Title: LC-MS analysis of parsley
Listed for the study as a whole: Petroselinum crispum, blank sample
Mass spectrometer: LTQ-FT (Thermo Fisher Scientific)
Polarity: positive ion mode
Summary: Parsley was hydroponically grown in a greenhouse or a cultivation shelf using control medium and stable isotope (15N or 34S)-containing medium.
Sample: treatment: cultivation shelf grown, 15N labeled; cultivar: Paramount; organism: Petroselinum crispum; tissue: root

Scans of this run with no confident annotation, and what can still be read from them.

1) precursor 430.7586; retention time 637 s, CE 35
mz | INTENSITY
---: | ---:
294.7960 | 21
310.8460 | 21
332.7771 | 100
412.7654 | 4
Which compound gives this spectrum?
Likely inorganic or metal-containing ion.

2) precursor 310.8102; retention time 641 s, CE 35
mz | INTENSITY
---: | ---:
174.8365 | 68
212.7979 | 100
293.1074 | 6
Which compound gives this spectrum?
Likely inorganic or metal-containing ion.

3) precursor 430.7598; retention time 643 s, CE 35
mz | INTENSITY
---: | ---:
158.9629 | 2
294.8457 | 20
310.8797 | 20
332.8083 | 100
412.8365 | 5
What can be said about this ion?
Likely inorganic or metal-containing ion.

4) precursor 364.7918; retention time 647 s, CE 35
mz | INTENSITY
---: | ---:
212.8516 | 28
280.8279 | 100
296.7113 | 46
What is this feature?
Likely inorganic or metal-containing ion.

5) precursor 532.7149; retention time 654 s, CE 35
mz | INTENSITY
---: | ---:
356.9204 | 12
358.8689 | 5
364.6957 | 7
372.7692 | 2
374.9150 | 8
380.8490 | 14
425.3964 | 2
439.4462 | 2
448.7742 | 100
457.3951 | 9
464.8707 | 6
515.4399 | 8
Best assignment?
Likely inorganic or metal-containing ion.

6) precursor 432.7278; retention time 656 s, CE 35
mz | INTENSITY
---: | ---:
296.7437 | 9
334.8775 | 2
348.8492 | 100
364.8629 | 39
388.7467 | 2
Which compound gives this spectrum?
Likely inorganic or metal-containing ion.

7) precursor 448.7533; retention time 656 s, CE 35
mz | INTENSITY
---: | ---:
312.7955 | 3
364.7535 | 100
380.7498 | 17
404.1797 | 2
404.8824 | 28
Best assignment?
Likely inorganic or metal-containing ion.

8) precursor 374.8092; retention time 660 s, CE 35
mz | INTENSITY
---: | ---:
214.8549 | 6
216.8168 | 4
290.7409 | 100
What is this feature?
Likely inorganic or metal-containing ion. This scan alone may not settle the call.

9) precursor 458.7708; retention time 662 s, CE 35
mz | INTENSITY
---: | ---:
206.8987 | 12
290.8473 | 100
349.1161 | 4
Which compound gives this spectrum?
Likely inorganic or metal-containing ion.

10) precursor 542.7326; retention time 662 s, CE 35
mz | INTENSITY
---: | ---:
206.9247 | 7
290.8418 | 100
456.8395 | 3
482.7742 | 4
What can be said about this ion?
Likely inorganic or metal-containing ion.

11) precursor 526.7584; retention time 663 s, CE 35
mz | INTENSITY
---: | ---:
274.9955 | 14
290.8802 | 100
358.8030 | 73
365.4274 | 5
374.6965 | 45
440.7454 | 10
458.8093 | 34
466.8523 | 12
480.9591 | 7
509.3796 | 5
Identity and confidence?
Likely inorganic or metal-containing ion.

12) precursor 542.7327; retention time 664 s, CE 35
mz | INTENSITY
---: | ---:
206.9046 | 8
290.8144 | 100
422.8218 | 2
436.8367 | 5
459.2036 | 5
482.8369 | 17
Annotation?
Likely inorganic or metal-containing ion.

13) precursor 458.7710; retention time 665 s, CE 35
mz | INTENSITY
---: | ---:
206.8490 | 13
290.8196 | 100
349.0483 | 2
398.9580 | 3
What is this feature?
Likely inorganic or metal-containing ion. This scan alone may not settle the call.

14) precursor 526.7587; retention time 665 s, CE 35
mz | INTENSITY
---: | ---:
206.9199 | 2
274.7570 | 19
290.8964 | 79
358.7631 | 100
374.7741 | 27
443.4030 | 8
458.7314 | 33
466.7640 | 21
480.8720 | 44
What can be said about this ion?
Likely inorganic or metal-containing ion.

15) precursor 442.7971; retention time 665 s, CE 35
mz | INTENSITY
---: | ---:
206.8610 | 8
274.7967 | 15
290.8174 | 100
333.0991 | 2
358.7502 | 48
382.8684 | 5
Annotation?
Likely inorganic or metal-containing ion.

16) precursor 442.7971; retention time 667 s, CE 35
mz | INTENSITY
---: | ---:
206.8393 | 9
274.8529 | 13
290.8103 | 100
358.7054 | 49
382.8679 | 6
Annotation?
Likely inorganic or metal-containing ion.
